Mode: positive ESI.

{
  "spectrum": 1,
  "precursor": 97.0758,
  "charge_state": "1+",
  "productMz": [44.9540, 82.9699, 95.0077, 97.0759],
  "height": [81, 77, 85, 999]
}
Tentative composition C5H9N2+. tR 8.2 min. Collision energy 50.

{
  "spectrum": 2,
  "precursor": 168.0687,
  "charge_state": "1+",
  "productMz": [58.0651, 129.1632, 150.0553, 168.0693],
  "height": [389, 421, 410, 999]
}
Tentative composition C5H14NO3S+. This scan alone may not settle the call. tR 8.3 min. Collision energy 50.

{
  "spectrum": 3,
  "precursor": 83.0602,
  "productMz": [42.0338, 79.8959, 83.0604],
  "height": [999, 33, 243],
  "label": ["C2H4N+", "", "C4H7N2+ (precursor)"]
}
The ion is C4H7N2+. This scan alone may not settle the call. tR 8.3 min. Collision energy 50.

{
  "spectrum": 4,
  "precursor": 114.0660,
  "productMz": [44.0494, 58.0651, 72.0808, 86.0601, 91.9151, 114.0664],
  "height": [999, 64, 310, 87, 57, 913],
  "label": ["C2H6N+", "C3H8N+", "", "", "", "C4H8N3O+ (precursor)"]
}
[M+H]+ of C4H7N3O, probably Creatinine, CN1CC(=O)NC1=N. tR 8.2 min. Collision energy 50.
Ranked candidates for C4H7N3O [M+H]+: Creatinine, CN1CC(=O)NC1=N 87%; something else 13%

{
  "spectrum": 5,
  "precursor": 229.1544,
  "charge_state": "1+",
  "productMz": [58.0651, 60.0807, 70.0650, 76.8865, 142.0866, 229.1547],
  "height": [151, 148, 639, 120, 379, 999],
  "label": ["C3H8N+", "C3H10N+", "C4H8N+", "", "C7H12NO2+", "C11H21N2O3+ (precursor)"]
}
Ion C11H21N2O3+, likely [M+H]+ of C11H20N2O3; structure open. tR 8.3 min. Collision energy 50.

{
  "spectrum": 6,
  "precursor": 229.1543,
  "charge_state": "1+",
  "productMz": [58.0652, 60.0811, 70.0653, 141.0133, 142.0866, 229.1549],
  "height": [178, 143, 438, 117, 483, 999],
  "label": ["C3H8N+", "C3H10N+", "C4H8N+", "", "C7H12NO2+", "C11H21N2O3+ (precursor)"]
}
Ion C11H21N2O3+, likely [M+H]+ of C11H20N2O3; structure open. tR 8.2 min. Collision energy 50.

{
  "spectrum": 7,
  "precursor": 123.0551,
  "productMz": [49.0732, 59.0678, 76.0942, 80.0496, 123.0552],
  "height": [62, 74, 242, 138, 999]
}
Tentative composition C6H7N2O+. The spectrum may be mixed. tR 8.3 min. Collision energy 50.

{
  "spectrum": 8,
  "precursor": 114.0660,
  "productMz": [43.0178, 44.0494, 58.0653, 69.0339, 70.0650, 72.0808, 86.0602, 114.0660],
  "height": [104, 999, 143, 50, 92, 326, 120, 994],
  "label": ["C2H3O+", "C2H6N+", "C3H8N+", "", "", "", "", "C4H8N3O+ (precursor)"]
}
[M+H]+ of C4H7N3O, probably Creatinine, CN1CC(=O)NC1=N. Likely class: Carboxylic acids and derivatives. The spectrum may be mixed. tR 8.3 min. Collision energy 50.
Ranked candidates for C4H7N3O [M+H]+: Creatinine, CN1CC(=O)NC1=N 87%; something else 13%

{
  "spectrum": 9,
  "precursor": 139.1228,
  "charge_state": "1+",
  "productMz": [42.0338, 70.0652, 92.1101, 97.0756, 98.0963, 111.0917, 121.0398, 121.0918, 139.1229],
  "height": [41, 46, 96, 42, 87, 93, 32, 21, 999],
  "label": ["C2H4N+", "C4H8N+", "", "C5H9N2+", "C6H12N+", "C6H11N2+", "", "", "C8H15N2+ (precursor)"]
}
The ion is C8H15N2+. tR 8.3 min. Collision energy 50.

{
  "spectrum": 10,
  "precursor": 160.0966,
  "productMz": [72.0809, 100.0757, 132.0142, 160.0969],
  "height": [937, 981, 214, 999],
  "label": ["C4H10N+", "C5H10NO+", "", "C7H14NO3+ (precursor)"]
}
Ion C7H14NO3+, likely [M+H]+ of C7H13NO3; structure open. The spectrum may be mixed. tR 8.3 min. Collision energy 50.
Ranked candidates for C7H13NO3 [M+H]+: 3-morpholin-4-ylpropanoic acid, O=C(O)CCN1CCOCC1 7%; [1-(ethylamino)-1-oxopropan-2-yl] acetate, CCNC(=O)C(C)OC(C)=O 3%; something else 90%

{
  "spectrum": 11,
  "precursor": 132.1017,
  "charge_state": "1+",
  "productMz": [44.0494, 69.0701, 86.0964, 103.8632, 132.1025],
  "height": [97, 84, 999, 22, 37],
  "label": ["C2H6N+", "C5H9+", "C5H12N+", "", "C6H14NO2+ (precursor)"]
}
[M+H]+ of C6H13NO2; probably Leucine, CC(C)CC(N)C(=O)O or a near isomer. Likely class: Carboxylic acids and derivatives. tR 8.2 min. Collision energy 50.
Ranked candidates for C6H13NO2 [M+H]+: Leucine, CC(C)CC(N)C(=O)O 82%; something else 18%

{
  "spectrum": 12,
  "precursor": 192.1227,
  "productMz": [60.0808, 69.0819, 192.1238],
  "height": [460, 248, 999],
  "label": ["C3H10N+", "", "C8H18NO4+ (precursor)"]
}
The ion is C8H18NO4+. This scan alone may not settle the call. tR 8.3 min. Collision energy 50.

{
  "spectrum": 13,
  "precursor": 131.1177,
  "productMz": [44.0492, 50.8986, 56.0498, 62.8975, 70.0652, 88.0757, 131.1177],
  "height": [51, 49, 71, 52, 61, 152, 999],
  "label": ["C2H6N+", "", "C3H6N+", "", "C4H8N+", "C4H10NO+", "C6H15N2O+ (precursor)"]
}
Ion C6H15N2O+, likely [M+H]+ of C6H14N2O; structure open. tR 8.2 min. Collision energy 50.

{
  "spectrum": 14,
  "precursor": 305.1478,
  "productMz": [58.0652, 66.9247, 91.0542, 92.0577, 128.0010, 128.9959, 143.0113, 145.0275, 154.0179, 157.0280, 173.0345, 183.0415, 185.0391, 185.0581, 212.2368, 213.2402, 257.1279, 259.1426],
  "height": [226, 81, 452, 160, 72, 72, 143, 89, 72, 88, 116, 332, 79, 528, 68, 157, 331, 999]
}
Neutral losses: CH2O2 to 259.1426. Fragments with one fitting formula: 91.0542 C7H7+, 58.0652 C3H8N+. Possible markers: 91.0542 (benzyl or tropylium). tR 8.2 min. Collision energy 50.

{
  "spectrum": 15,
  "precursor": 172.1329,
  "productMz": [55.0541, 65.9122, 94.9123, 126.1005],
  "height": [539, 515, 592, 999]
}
The ion is C9H18NO2+. Much of the strong signal is not assigned to this ion. The spectrum may be mixed. tR 8.2 min. Collision energy 50.

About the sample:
Instrument: Thermo Orbitrap Exploris 240
This injection: run type: pooled QC; material: Red blood cells; chromatography: HILIC; Atlantis Premier BEH Z-HILIC (100 x 2.1mm, 1.7um)
Data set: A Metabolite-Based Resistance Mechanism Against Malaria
